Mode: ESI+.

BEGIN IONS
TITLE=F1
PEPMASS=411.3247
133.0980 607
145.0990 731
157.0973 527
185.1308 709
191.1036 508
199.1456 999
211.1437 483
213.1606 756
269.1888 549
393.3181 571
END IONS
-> Composition C28H43O2+; not identified further. This scan alone may not settle the call. Much of the strong signal is not assigned to this ion. Observed at 7.4 min.

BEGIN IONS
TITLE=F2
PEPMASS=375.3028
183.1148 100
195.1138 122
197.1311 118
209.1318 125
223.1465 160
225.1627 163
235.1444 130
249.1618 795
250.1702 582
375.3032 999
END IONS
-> Tentative composition C28H39+. This scan alone may not settle the call. Observed at 7.4 min.

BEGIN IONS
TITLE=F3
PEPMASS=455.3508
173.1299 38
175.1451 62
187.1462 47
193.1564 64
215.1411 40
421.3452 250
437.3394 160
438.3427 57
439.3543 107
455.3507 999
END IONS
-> Composition C30H47O3+; not identified further. This scan alone may not settle the call. Observed at 7.4 min.

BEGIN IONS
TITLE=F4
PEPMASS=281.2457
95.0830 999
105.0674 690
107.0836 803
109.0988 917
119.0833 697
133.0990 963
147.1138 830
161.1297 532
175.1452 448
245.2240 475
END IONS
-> Tentative composition C18H33O2+. This scan alone may not settle the call. Much of the strong signal is not assigned to this ion. Observed at 7.4 min.

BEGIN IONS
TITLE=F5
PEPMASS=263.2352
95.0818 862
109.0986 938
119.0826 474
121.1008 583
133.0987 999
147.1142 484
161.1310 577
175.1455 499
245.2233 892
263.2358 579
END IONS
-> Tentative composition C18H31O+. This scan alone may not settle the call. Much of the strong signal is not assigned to this ion. Observed at 7.4 min.

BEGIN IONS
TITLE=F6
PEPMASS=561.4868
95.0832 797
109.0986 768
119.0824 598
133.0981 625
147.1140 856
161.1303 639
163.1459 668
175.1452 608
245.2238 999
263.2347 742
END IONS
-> Composition C36H65O4+; not identified further. This scan alone may not settle the call. Much of the strong signal is not assigned to this ion. Observed at 7.4 min.

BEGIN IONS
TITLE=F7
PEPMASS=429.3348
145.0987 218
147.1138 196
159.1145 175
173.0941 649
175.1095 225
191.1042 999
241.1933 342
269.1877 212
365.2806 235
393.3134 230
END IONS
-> Composition C28H45O3+; not identified further. This scan alone may not settle the call. Much of the strong signal is not assigned to this ion. Observed at 7.5 min.

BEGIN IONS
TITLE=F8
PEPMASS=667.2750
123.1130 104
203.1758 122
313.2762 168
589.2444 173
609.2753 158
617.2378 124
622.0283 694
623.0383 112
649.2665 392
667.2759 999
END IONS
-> Tentative composition C37H39N4O8+. Observed at 7.5 min.

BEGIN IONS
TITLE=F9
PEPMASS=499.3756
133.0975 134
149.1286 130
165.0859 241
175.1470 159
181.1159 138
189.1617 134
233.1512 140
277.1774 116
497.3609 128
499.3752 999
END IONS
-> Composition C32H51O4+; not identified further. This scan alone may not settle the call. Observed at 7.5 min.

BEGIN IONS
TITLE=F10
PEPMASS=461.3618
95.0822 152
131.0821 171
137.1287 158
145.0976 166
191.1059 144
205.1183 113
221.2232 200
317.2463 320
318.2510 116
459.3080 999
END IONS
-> Tentative composition C29H49O4+. Much of the strong signal is not assigned to this ion. Observed at 7.5 min.

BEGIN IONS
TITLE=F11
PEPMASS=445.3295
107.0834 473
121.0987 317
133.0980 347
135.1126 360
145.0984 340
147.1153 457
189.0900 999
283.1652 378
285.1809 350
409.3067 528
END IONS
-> Tentative composition C28H45O4+. This scan alone may not settle the call. Much of the strong signal is not assigned to this ion. Observed at 7.5 min.

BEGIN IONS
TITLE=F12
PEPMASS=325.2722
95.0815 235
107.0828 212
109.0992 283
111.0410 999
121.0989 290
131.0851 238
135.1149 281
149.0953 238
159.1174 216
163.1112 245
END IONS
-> Tentative composition C20H37O3+. This scan alone may not settle the call. Much of the strong signal is not assigned to this ion. Observed at 7.5 min.

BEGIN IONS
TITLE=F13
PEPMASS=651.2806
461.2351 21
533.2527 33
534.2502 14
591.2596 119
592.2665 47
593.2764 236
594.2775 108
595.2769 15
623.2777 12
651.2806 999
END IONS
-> Tentative composition C37H39N4O7+. This scan alone may not settle the call. (p = 0.75). Observed at 7.6 min.
Peak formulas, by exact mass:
m/z 534.2502 C31H36NO7+ (loss of C6H3N3)
m/z 591.2596 C35H35N4O5+ (loss of C2H4O2)
m/z 593.2764 C35H37N4O5+ (loss of C2H2O2)
m/z 595.2769 C36H39N2O6+ (loss of CN2O)
m/z 651.2806 C37H39N4O7+ precursor

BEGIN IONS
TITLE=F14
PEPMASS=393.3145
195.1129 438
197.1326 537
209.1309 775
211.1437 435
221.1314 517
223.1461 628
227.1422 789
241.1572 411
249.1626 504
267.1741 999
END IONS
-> Tentative composition C28H41O+. This ion alone may not settle the call. Observed at 7.6 min.

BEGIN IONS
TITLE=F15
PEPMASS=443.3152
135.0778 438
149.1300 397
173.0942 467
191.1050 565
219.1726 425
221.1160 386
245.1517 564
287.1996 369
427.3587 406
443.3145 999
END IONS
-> Composition C28H43O4+; not identified further. This scan alone may not settle the call. Much of the strong signal is not assigned to this ion. Observed at 7.6 min.

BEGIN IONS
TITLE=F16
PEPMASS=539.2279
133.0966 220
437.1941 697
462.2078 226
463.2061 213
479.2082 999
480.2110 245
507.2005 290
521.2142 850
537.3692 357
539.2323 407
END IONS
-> Tentative composition C30H35O9+. (p = 0.59). Observed at 7.7 min.
Peak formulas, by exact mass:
m/z 437.1941 C26H29O6+ (loss of C4H6O3)
m/z 479.2082 C28H31O7+ (loss of C2H4O2)
m/z 507.2005 C29H31O8+ (loss of CH4O)
m/z 521.2142 C30H33O8+ (loss of H2O)
m/z 539.2323 C30H35O9+ precursor
Possible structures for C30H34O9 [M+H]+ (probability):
COc1ccc(C2CC(=O)Oc3cc4c(c(O)c32)C(=O)OC(C)CCCC(=O)CCCC=C4)c(OC)c1OC, p=0.14
COc1cc(C2CC(=O)Oc3cc4c(c(O)c32)C(=O)OC(C)CCCC(=O)CCCC=C4)cc(OC)c1OC, p=0.12
not listed, p=0.74

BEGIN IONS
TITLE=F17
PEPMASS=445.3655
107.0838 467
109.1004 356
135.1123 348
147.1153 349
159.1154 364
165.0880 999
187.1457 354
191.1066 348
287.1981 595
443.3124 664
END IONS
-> Composition C29H49O3+; not identified further. This scan alone may not settle the call. Much of the strong signal is not assigned to this ion. Observed at 7.7 min.

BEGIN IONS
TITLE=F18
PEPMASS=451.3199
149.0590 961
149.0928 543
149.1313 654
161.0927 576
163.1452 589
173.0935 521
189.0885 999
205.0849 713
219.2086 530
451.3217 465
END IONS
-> Tentative composition C30H43O3+. This scan alone may not settle the call. Much of the strong signal is not assigned to this ion. Observed at 7.7 min.

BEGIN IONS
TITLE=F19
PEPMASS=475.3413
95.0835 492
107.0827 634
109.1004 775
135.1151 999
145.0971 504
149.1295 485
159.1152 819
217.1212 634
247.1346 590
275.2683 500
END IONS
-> Tentative composition C29H47O5+. This scan alone may not settle the call. Much of the strong signal is not assigned to this ion. Observed at 7.7 min.

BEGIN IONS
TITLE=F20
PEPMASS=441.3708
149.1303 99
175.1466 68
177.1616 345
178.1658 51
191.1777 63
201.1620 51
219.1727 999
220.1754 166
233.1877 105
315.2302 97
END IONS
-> Composition C30H49O2+; not identified further. This scan alone may not settle the call. Observed at 7.8 min.

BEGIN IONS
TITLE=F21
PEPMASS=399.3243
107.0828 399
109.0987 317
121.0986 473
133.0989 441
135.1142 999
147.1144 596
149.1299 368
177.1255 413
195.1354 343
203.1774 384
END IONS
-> Tentative composition C27H43O2+. This scan alone may not settle the call. Much of the strong signal is not assigned to this ion. Observed at 7.8 min.

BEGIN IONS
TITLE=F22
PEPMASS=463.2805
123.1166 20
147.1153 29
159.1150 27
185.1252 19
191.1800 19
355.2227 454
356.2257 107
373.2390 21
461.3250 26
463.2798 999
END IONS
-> Tentative composition C28H40NaO4+. Class: Prenol lipids. (p = 0.62). Observed at 7.8 min.
Peak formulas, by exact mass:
m/z 123.1166 C9H15+
m/z 191.1800 C14H23+
m/z 355.2227 C21H32NaO3+ (loss of C7H8O)
m/z 463.2798 C28H40NaO4+ precursor
Possible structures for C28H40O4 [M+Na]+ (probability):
Jiangxienone, CC(C)C(C)C=CC(C)C1CCC2C(=CC(=O)OC3(C)CCC=CC3=O)C(=O)CCC21C, p=0.38
not listed, p=0.62

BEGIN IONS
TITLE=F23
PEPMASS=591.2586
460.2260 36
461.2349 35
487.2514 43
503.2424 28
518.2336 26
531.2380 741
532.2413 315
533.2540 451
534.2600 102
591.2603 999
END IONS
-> Ion C35H35N4O5+, likely [M+H]+ of C35H34N4O5; structure open. This scan alone may not settle the call. (p = 0.72). Observed at 7.8 min.
Peak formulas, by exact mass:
m/z 460.2260 C32H30NO2+ (loss of C3H5N3O3)
m/z 531.2380 C33H31N4O3+ (loss of C2H4O2)
m/z 533.2540 C33H33N4O3+ (loss of C2H2O2)
m/z 591.2603 C35H35N4O5+ precursor

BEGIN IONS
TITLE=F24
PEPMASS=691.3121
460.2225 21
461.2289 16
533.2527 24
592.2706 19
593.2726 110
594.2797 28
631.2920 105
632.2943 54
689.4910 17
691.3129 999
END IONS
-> Tentative composition C40H43N4O7+. This scan alone may not settle the call. (p = 0.79). Observed at 7.8 min.
Peak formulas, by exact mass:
m/z 460.2225 C27H30N3O4+
m/z 461.2289 C24H33N2O7+
m/z 592.2706 C37H38NO6+ (loss of C3H5N3O)
m/z 593.2726 C35H37N4O5+ (loss of C5H6O2)
m/z 631.2920 C38H39N4O5+ (loss of C2H4O2)
m/z 691.3129 C40H43N4O7+ precursor

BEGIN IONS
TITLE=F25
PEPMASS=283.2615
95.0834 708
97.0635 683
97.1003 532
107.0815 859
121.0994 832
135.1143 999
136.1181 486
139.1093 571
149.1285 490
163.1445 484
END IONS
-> Composition C18H35O2+; not identified further. This scan alone may not settle the call. Much of the strong signal is not assigned to this ion. Observed at 7.8 min.

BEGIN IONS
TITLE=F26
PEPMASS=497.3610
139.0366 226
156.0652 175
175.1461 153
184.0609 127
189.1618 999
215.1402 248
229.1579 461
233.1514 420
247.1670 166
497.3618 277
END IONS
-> Composition C32H49O4+; not identified further. This scan alone may not settle the call. Much of the strong signal is not assigned to this ion. Observed at 7.8 min.

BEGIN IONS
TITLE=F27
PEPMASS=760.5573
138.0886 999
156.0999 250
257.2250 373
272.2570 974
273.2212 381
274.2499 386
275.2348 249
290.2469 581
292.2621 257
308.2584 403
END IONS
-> Unassigned. Observed at 7.9 min.

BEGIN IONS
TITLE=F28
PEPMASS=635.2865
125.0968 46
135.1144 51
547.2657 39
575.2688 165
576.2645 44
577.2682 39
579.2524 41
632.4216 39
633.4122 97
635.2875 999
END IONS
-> Tentative composition C37H39N4O6+. This scan alone may not settle the call. Observed at 7.9 min.

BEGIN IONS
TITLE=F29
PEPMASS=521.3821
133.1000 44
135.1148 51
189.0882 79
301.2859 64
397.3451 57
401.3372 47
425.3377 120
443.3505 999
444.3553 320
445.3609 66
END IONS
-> Ion C31H53O6+, likely [M+H]+ of C31H52O6; structure open. (p = 0.85). Observed at 8.0 min.
Peak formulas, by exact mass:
m/z 397.3451 C28H45O+ (loss of C3H8O5)
m/z 443.3505 C29H47O3+ (loss of C2H6O3)
Possible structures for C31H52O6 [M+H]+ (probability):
CC(=O)OC1CC(C)C(O)(CCC2=CC(=O)OC2)C2(CCCC(C)CCC(C)C)C(O)CCC(C)(C)C12, p=0.18
not listed, p=0.82

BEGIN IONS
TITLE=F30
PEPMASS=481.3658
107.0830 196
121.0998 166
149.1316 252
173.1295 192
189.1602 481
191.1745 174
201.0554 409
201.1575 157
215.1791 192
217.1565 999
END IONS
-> Low-mass fragments fit 149.1316 C11H17+. Observed at 8.0 min.

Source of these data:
Species: Atta texana
MS platform: maXis
Run details: setting: fungus garden layer A; extract: dichloromethane-methanol (2:1); method: C18 reversed phase LC, maXis Q-TOF, ESI positive; material: fungus garden
Project: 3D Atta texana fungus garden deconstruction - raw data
